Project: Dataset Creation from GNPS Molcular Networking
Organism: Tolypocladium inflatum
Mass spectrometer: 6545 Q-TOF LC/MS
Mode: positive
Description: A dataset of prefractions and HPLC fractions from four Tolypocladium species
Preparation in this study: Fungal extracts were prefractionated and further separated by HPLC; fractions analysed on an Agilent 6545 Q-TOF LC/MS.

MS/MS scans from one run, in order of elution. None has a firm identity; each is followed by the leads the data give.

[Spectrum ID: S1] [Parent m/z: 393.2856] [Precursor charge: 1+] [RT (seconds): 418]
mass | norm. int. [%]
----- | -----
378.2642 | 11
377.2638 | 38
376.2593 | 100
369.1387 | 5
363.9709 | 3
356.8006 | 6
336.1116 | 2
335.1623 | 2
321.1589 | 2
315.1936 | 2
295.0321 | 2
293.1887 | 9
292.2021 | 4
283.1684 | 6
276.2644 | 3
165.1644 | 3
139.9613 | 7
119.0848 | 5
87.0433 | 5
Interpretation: Best ion formula, uncertain: C21H37N4O3+. Confidence 0.60.
Ranked candidates for C21H33N3O3 [M+NH4]+: CC(C)(C)C(=O)Nc1cc(NC(=O)C(C)(C)C)cc(NC(=O)C(C)(C)C)c1 0.46; other 0.54
Peak formulas, by exact mass: m/z 87.0433 C4H7O2+; m/z 119.0848 C9H11+; m/z 376.2593 C21H34N3O3+ (loss of NH3)

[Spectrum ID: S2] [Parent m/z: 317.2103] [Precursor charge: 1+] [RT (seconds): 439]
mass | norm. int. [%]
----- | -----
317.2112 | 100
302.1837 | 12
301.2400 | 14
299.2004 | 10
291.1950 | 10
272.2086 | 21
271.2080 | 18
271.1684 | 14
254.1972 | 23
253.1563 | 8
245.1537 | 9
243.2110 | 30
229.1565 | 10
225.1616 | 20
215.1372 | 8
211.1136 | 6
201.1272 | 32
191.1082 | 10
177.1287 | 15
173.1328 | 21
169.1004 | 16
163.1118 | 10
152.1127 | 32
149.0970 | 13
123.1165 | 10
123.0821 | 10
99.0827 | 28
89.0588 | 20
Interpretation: Best ion formula, uncertain: C20H29O3+.

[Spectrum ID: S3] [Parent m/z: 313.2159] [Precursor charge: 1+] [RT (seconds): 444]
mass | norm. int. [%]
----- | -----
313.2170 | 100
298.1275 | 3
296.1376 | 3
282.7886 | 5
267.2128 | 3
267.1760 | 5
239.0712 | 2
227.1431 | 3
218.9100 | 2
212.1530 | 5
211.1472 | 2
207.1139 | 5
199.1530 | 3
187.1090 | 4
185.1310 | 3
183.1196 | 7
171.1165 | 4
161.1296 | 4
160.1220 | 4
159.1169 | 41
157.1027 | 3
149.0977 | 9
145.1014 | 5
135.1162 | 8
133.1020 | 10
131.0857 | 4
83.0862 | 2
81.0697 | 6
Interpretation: C21H29O2+; most likely C21H28O2 as [M+H]+. No structure assigned. Confidence 0.78.
Ranked candidates for C21H28O2 [M+H]+: C=C1C=C2CCC3C4CCC(=O)C4(C)CCC3C23COCC1C3 0.15; C=CC1CCC2C3CC4=C5CC(=O)CCC5(CO4)C3CCC12C 0.05; CC=C1CCC2C3CC4=C5CC(=O)CCC5(CO4)C3CC(C)C12 0.04; other 0.76
Peak formulas, by exact mass: m/z 81.0697 C6H9+; m/z 83.0862 C6H11+; m/z 131.0857 C10H11+ (loss of C11H18O2); m/z 133.1020 C10H13+ (loss of C11H16O2); m/z 135.1162 C10H15+ (loss of C11H14O2); m/z 145.1014 C11H13+ (loss of C10H16O2); m/z 159.1169 C12H15+ (loss of C9H14O2); m/z 171.1165 C13H15+ (loss of C8H14O2); m/z 211.1472 C16H19+ (loss of C5H10O2); m/z 227.1431 C16H19O+ (loss of C5H10O); m/z 313.2170 precursor

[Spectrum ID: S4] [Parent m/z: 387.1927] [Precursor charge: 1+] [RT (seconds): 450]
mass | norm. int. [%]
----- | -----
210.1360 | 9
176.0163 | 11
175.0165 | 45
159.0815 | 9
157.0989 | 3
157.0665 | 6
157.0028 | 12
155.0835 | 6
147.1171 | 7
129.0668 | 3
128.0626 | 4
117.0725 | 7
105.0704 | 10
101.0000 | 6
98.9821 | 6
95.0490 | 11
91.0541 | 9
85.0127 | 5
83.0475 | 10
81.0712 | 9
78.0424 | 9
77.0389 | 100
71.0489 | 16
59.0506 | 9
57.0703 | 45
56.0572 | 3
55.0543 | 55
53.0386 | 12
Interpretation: Best ion formula, uncertain: C19H32O6P+. Confidence 0.55.
Peak formulas, by exact mass: m/z 53.0386 C4H5+; m/z 55.0543 C4H7+; m/z 57.0703 C4H9+; m/z 71.0489 C4H7O+; m/z 77.0389 C6H5+; m/z 91.0541 C7H7+; m/z 95.0490 C6H7O+; m/z 101.0000 H6O4P+; m/z 105.0704 C8H9+; m/z 147.1171 C11H15+; m/z 155.0835 C5H16O3P+

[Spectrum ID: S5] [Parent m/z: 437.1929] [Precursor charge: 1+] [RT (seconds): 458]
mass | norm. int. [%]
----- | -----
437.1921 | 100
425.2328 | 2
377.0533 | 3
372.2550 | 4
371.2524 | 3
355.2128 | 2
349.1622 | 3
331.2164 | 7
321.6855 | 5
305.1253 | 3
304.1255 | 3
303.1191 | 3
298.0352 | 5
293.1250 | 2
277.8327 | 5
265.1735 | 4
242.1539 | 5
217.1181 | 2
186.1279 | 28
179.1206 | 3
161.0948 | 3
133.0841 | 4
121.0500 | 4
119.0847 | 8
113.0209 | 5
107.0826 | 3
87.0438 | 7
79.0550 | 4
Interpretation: Best ion formula, uncertain: C24H30NaO6+. A better scan would help confirm this.

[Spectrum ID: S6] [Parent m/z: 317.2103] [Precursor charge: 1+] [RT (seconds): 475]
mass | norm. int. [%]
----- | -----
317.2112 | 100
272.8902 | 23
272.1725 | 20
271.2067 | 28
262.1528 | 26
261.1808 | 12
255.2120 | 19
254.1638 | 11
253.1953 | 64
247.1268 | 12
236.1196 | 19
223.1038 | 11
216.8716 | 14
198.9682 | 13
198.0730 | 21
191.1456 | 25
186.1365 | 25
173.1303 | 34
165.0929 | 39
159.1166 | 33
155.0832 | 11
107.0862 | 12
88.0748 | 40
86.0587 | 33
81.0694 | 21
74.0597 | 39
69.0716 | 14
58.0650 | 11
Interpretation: Best ion formula, uncertain: C20H29O3+. Some main peaks are unassigned, so the spectrum may be mixed.

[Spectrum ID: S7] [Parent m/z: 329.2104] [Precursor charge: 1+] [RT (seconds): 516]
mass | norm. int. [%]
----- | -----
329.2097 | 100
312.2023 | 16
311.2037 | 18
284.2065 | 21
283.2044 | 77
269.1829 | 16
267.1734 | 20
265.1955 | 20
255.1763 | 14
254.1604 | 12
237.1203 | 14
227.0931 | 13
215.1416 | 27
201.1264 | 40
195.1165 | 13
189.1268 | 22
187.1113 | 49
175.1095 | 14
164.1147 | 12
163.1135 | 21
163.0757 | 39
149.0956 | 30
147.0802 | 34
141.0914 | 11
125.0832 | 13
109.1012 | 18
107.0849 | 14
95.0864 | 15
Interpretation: C21H29O3+; most likely C21H28O3 as [M+H]+. No structure assigned. Confidence 0.78.
Ranked candidates for C21H28O3 [M+H]+: COc1c(C(C)C)ccc2c1CCC1C(C)=C(C(=O)O)CCC21C 0.29; Triptohairic acid, COc1cc2c(cc1C(C)C)CCC1C(C)=C(C(=O)O)CCC21C 0.12; other 0.59
Peak formulas, by exact mass: m/z 107.0849 C8H11+; m/z 109.1012 C8H13+; m/z 141.0914 C8H13O2+ (loss of C13H16O); m/z 147.0802 C10H11O+ (loss of C11H18O2); m/z 149.0956 C10H13O+ (loss of C11H16O2); m/z 163.0757 C10H11O2+ (loss of C11H18O); m/z 187.1113 C13H15O+ (loss of C8H14O2); m/z 189.1268 C13H17O+ (loss of C8H12O2); m/z 195.1165 C15H15+ (loss of C6H14O3); m/z 201.1264 C14H17O+ (loss of C7H12O2); m/z 265.1955 C20H25+ (loss of CH2O2 + H2O); m/z 267.1734 C19H23O+ (loss of C2H6O2); m/z 283.2044 C20H27O+ (loss of CH2O2); m/z 329.2097 precursor

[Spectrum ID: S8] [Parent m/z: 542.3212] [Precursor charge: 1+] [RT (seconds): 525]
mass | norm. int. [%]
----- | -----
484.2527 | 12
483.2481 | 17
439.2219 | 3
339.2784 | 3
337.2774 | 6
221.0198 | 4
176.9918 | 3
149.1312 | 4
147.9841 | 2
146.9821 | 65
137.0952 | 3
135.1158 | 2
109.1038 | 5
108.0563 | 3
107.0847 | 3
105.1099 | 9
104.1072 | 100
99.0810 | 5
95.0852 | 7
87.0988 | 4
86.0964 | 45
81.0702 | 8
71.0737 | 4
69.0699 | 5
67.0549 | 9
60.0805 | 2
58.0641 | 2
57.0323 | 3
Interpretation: C26H50NNaO7P+; most likely C26H50NO7P as [M+Na]+. No structure assigned. Confidence 0.93.
Peak formulas, by exact mass: m/z 67.0549 C5H7+; m/z 69.0699 C5H9+; m/z 81.0702 C6H9+; m/z 86.0964 C5H12N+; m/z 95.0852 C7H11+; m/z 99.0810 C6H11O+; m/z 104.1072 C5H14NO+; m/z 146.9821 C2H5NaO4P+; m/z 483.2481 C23H41NaO7P+ (loss of C3H9N)
